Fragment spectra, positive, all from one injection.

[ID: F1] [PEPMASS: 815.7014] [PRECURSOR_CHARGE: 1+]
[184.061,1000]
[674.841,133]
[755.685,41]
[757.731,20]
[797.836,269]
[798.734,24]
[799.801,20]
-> Best ion formula, uncertain: C47H96N2O6P+. RT 25.0 min.

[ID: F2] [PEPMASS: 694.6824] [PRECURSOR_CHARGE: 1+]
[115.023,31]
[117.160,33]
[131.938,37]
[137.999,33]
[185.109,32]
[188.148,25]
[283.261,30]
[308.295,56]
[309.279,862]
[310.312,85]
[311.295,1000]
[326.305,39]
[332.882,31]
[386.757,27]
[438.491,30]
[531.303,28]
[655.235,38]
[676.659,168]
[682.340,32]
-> Formula candidates: C43H88N3O3+, score 0.16. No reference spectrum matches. RT 25.0 min.

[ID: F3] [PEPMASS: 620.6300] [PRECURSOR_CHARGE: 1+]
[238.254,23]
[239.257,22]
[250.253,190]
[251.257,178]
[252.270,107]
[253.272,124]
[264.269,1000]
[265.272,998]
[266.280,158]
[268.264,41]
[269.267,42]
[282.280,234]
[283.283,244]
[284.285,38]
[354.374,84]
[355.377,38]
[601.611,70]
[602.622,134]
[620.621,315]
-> Reads as inorganic or metal-containing ion. This scan alone may not settle the call. Confidence 0.78. RT 25.0 min.

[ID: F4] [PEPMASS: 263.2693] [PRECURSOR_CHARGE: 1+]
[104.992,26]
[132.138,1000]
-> Best ion formula, uncertain: C14H35N2O2+. Confidence 0.74. RT 25.0 min.
Assigned peaks: 132.138: C7H18NO+ (loss of C7H17NO)

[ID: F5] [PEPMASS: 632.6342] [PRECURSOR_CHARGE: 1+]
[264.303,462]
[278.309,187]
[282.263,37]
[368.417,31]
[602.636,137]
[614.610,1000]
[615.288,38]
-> Ion formula C42H82NO2+; adduct and structure open. This scan alone may not settle the call. Much of the strong signal is not assigned to this ion. RT 25.2 min.

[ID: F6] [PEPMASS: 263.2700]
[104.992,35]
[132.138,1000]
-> Best ion formula, uncertain: C14H35N2O2+. Confidence 0.74. RT 25.2 min.
Assigned peaks: 132.138: C7H18NO+ (loss of C7H17NO)

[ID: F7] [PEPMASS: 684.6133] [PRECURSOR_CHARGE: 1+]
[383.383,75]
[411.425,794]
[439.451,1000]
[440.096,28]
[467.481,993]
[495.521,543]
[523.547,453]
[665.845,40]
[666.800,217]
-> Ion C41H82NO6+, likely [M+NH4]+ of C41H78O6; structure open. RT 25.3 min.

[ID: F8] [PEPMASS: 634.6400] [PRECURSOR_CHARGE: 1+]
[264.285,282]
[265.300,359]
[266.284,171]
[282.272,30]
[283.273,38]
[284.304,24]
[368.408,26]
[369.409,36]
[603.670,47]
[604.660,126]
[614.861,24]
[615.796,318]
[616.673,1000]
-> Best ion formula, uncertain: C42H82NO2+. The selected precursor is its M+2 isotope peak. RT 25.4 min.

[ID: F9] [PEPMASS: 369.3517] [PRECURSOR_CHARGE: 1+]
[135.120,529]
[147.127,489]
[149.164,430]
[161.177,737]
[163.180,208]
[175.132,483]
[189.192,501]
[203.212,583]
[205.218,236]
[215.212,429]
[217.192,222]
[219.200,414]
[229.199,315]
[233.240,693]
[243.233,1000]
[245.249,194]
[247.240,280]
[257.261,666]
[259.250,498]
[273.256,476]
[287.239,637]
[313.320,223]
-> Best ion formula, uncertain: C27H45+. This scan alone may not settle the call. Much of the strong signal is not assigned to this ion. RT 25.5 min.

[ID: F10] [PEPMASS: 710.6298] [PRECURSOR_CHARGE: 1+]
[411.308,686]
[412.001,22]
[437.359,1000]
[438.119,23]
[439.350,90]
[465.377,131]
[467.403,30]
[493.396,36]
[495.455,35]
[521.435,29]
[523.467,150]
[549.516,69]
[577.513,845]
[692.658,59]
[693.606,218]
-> Best ion formula, uncertain: C43H84NO6+. RT 25.5 min.

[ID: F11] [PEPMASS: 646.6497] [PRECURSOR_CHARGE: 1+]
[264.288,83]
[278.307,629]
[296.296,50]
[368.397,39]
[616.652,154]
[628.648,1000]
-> Reads as inorganic or metal-containing ion. Confidence 0.80. RT 25.6 min.

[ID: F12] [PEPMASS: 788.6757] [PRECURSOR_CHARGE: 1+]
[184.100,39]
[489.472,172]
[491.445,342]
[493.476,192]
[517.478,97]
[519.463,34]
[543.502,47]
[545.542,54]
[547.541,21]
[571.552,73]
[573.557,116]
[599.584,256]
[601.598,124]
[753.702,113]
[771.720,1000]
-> Best ion formula, uncertain: C49H90NO6+. This scan alone may not settle the call. RT 25.7 min.

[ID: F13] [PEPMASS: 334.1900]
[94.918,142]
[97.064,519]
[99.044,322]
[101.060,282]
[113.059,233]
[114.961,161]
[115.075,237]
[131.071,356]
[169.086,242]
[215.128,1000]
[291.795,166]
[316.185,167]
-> Low-mass fragments fit 101.060 C5H9O2+, 99.044 C5H7O2+. No formula scored well. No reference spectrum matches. RT 25.7 min.

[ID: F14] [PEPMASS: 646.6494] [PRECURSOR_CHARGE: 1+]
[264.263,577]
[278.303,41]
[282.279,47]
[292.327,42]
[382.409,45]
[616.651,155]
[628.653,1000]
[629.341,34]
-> Best ion formula, uncertain: C43H84NO2+. Much of the strong signal is not assigned to this ion. RT 25.7 min.

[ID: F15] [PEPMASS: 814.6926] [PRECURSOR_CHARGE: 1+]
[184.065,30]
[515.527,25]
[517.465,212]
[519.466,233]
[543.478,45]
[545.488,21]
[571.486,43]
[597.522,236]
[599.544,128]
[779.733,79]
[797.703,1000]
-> Best ion formula, uncertain: C51H92NO6+. This scan alone may not settle the call. Much of the strong signal is not assigned to this ion. RT 25.8 min.

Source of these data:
Mass spectrometer: LTQ Velos ETD
This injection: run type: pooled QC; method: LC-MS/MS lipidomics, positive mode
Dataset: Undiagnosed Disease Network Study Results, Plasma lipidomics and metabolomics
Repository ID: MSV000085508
